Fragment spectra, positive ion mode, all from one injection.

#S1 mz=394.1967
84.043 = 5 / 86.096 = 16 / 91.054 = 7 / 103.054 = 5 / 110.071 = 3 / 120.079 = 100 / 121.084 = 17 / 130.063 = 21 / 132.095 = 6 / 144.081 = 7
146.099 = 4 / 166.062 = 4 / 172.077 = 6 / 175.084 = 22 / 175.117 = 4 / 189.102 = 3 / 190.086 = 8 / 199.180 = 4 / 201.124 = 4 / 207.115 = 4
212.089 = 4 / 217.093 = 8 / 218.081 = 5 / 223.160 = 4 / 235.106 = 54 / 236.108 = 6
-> Peaks explained: 235.106 C12H15N2O3+, 175.084 C10H11N2O+, 130.063 C9H8N+. Ion C19H28N3O6+, likely [M+H]+ of C19H27N3O6; structure open. Likely class: Polypeptides. Estimated probability 0.95. Retention 202 s.
Possible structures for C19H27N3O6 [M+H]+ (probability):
Asp-Phe-Leu, CC(C)CC(NC(=O)C(Cc1ccccc1)NC(=O)C(N)CC(=O)O)C(=O)O: 0.30
Asp-Phe-Ile, CCC(C)C(NC(=O)C(Cc1ccccc1)NC(=O)C(N)CC(=O)O)C(=O)O: 0.18
something else: 0.52

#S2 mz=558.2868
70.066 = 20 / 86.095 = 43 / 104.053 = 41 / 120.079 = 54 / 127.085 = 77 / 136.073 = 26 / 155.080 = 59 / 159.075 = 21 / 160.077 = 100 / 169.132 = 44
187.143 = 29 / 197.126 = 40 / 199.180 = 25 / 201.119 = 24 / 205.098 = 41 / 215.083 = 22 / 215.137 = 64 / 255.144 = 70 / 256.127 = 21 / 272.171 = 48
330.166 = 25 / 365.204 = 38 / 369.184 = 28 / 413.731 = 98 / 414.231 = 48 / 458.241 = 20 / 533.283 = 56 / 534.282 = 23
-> Tentative composition C22H49KNO12+. Another ion of the same compound would help confirm this. Retention 193 s.

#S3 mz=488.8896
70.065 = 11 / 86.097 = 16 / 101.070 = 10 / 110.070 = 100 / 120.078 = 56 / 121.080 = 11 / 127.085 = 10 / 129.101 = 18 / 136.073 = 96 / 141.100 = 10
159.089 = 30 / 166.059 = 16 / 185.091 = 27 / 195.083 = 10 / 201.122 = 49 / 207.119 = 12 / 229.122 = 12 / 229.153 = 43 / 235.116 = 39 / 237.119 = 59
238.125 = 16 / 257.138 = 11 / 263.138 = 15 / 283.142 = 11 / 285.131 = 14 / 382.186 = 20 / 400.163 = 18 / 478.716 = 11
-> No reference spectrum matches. No formula scored well. By mass alone: 101.070 C4H9N2O+, 70.065 C4H8N+. Retention 201 s.

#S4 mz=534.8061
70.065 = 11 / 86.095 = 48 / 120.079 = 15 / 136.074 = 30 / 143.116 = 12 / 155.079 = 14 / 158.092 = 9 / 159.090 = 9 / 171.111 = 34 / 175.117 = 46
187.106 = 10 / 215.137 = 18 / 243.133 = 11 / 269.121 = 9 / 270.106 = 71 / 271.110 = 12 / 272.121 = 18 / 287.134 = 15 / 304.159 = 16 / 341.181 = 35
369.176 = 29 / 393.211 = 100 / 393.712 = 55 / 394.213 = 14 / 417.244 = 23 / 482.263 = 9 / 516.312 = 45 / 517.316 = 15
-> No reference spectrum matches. No formula scored well. By mass alone: 86.095 C5H12N+, 70.065 C4H8N+. Possible markers: 86.095 (leucine or isoleucine immonium). Retention 204 s.

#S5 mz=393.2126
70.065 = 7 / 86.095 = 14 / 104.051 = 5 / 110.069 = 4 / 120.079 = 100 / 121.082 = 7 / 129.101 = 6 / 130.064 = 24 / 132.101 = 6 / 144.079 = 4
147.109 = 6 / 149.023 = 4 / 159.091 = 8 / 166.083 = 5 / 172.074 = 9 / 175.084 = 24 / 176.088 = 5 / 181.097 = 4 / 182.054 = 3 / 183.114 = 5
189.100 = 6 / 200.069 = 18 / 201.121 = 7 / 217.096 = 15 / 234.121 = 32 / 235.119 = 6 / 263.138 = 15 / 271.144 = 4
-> Assigned ions: 234.121 C12H16N3O2+, 175.084 C10H11N2O+, 130.064 C9H8N+. Ion C19H29N4O5+, likely [M+H]+ of C19H28N4O5; structure open. Likely class: Polypeptides. Estimated probability 0.97. Retention 196 s.
Possible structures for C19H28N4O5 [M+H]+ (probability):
Asn-Phe-Leu, CC(C)CC(NC(=O)C(Cc1ccccc1)NC(=O)C(N)CC(N)=O)C(=O)O: 0.30
Asn-Phe-Ile, CCC(C)C(NC(=O)C(Cc1ccccc1)NC(=O)C(N)CC(N)=O)C(=O)O: 0.09
something else: 0.61

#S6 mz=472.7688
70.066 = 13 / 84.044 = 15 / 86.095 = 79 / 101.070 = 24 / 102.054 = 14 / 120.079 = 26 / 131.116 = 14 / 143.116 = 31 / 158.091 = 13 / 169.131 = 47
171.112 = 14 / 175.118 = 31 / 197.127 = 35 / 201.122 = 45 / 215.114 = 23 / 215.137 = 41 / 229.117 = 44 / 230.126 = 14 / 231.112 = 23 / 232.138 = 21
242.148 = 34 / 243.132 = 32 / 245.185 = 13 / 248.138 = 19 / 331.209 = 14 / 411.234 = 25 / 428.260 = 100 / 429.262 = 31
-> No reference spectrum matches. No formula scored well. By mass alone: 102.054 C4H8NO2+, 101.070 C4H9N2O+, 86.095 C5H12N+, 70.066 C4H8N+. Possible markers: 86.095 (leucine or isoleucine immonium). Retention 201 s.

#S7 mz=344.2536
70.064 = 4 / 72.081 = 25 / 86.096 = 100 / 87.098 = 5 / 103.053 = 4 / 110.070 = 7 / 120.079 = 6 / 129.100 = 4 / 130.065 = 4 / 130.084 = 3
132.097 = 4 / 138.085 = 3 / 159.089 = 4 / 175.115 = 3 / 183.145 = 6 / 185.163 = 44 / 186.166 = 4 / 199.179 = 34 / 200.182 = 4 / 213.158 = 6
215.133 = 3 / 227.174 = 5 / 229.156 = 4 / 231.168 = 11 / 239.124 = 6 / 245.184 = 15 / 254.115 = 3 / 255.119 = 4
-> Tentatively Val-Leu-Ile, CCC(C)C(NC(=O)C(CC(C)C)NC(=O)C(N)C(C)C)C(=O)O or a related isomer (C17H33N3O4, [M+H]+). Likely class: Polypeptides. Estimated probability 0.51. Retention 195 s.
Possible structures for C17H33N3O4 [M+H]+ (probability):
Val-Ile-Ile, CCC(C)C(NC(=O)C(NC(=O)C(N)C(C)C)C(C)CC)C(=O)O: 0.06
Val-Ile-Leu, CCC(C)C(NC(=O)C(N)C(C)C)C(=O)NC(CC(C)C)C(=O)O: 0.04
Val-Leu-Ile, CCC(C)C(NC(=O)C(CC(C)C)NC(=O)C(N)C(C)C)C(=O)O: 0.03
something else: 0.87

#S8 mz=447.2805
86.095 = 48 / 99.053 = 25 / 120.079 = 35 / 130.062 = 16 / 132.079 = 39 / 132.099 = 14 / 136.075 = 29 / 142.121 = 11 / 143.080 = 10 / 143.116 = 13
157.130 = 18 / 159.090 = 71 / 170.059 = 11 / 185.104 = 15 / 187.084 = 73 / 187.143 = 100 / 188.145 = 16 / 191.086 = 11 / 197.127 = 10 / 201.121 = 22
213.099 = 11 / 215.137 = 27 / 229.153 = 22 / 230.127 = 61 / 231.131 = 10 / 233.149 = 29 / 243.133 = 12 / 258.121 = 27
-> Ion C20H39N4O7+, likely [M+H]+ of C20H38N4O7; structure open. A better scan would help confirm this. Estimated probability 0.90. Retention 195 s.

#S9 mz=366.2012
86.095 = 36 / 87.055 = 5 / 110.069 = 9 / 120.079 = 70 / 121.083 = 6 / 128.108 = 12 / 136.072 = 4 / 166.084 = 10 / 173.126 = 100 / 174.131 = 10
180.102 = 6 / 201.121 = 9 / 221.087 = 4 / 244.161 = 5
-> Fragments: 173.126 C8H17N2O2+, 166.084 C9H12NO2+, 86.095 C5H12N+. Tentatively Ser-Leu-Phe, CC(C)CC(NC(=O)C(N)CO)C(=O)NC(Cc1ccccc1)C(=O)O or a related isomer (C18H27N3O5, [M+H]+). Estimated probability 0.53. Retention 200 s.
Possible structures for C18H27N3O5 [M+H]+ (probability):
Ser-Leu-Phe, CC(C)CC(NC(=O)C(N)CO)C(=O)NC(Cc1ccccc1)C(=O)O: 0.26
Ser-Ile-Phe, CCC(C)C(NC(=O)C(N)CO)C(=O)NC(Cc1ccccc1)C(=O)O: 0.07
something else: 0.67

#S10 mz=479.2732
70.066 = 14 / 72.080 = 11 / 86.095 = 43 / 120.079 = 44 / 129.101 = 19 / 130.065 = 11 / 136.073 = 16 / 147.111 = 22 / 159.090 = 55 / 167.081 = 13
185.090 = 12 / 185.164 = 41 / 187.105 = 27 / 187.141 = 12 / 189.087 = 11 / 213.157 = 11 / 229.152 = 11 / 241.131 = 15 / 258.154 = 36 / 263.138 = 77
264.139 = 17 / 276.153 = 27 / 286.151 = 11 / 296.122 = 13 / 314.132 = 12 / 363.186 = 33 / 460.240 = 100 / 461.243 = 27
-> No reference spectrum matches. No formula scored well. By mass alone: 86.095 C5H12N+, 72.080 C4H10N+, 70.066 C4H8N+. Possible markers: 86.095 (leucine or isoleucine immonium). Retention 198 s.

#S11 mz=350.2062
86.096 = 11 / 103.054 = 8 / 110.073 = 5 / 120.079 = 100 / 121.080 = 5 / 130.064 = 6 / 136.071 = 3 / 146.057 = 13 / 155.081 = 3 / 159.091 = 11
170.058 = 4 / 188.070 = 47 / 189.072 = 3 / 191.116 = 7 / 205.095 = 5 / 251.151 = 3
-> Peaks explained: 188.070 C11H10NO2+, 146.057 C9H8NO+. Tentatively Ala-Phe-Leu, CC(C)CC(NC(=O)C(Cc1ccccc1)NC(=O)C(C)N)C(=O)O or a related isomer (C18H27N3O4, [M+H]+). Estimated probability 0.52. Retention 200 s.
Possible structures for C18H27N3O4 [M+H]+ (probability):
Ala-Phe-Leu, CC(C)CC(NC(=O)C(Cc1ccccc1)NC(=O)C(C)N)C(=O)O: 0.06
Ala-Phe-Ile, CCC(C)C(NC(=O)C(Cc1ccccc1)NC(=O)C(C)N)C(=O)O: 0.04
something else: 0.90

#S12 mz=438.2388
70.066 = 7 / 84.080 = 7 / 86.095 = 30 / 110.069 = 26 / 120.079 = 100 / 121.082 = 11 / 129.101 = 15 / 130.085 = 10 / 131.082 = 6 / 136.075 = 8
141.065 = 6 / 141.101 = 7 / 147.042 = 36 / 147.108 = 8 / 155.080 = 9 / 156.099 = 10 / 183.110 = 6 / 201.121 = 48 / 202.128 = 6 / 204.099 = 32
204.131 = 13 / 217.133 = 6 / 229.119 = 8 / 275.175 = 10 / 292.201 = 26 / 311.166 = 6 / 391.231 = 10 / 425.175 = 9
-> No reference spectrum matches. Tentative formulas, best first: C25H32N3O4+, score 0.15. By mass alone: 86.095 C5H12N+, 84.080 C5H10N+, 70.066 C4H8N+. Possible markers: 86.095 (leucine or isoleucine immonium). Retention 195 s.

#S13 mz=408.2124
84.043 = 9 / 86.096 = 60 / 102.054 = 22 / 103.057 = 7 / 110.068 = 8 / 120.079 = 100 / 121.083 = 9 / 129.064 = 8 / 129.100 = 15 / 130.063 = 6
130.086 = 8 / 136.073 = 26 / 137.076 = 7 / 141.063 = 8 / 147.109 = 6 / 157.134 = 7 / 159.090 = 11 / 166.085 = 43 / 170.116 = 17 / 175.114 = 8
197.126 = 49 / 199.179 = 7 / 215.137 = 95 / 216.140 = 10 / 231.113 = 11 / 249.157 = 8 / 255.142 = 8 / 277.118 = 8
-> Main product ions: 215.137 C10H19N2O3+, 197.126 C10H17N2O2+, 86.096 C5H12N+. Tentatively Glu-Leu-Phe, CC(C)CC(NC(=O)C(N)CCC(=O)O)C(=O)NC(Cc1ccccc1)C(=O)O or a related isomer (C20H29N3O6, [M+H]+). Likely class: Polypeptides. Estimated probability 0.57. Retention 198 s.
Possible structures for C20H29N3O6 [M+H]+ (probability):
Glu-Leu-Phe, CC(C)CC(NC(=O)C(N)CCC(=O)O)C(=O)NC(Cc1ccccc1)C(=O)O: 0.57
Glu-Ile-Phe, CCC(C)C(NC(=O)C(N)CCC(=O)O)C(=O)NC(Cc1ccccc1)C(=O)O: 0.09
something else: 0.34

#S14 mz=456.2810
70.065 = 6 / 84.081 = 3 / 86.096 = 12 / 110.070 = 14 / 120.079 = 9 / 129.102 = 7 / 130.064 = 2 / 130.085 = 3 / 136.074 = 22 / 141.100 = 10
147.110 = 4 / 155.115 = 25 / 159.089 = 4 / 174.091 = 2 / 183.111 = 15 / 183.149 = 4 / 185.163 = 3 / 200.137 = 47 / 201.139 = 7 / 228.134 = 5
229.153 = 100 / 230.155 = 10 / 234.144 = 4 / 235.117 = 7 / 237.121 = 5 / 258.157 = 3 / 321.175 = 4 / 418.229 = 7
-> Fragments: 229.153 C11H21N2O3+, 200.137 C9H18N3O2+, 183.111 C9H15N2O2+, 155.115 C8H15N2O+. Ion C21H38N5O6+, likely [M+H]+ of C21H37N5O6; structure open. Estimated probability 0.87. Retention 195 s.

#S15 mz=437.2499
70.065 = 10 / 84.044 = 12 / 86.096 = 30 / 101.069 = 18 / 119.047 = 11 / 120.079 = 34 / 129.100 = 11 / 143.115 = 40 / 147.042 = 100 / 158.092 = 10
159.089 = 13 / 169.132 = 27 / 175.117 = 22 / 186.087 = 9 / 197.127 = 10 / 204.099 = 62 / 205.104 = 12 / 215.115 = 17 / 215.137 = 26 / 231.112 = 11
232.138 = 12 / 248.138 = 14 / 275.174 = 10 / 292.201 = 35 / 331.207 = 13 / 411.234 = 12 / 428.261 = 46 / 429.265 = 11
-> Tentative composition C20H33N6O5+. This spectrum alone may not be enough to confirm it. Estimated probability 0.50. Retention 198 s.

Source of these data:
Sample origin: Mus musculus
Acquired on: impact
Preparation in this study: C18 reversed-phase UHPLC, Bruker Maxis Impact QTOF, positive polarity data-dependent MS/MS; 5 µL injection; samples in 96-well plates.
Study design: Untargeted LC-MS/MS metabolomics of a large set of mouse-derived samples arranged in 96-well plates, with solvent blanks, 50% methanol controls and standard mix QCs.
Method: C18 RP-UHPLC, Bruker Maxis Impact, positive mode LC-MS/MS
Keywords: GNPS, Metabolomics, mus musculus
Repository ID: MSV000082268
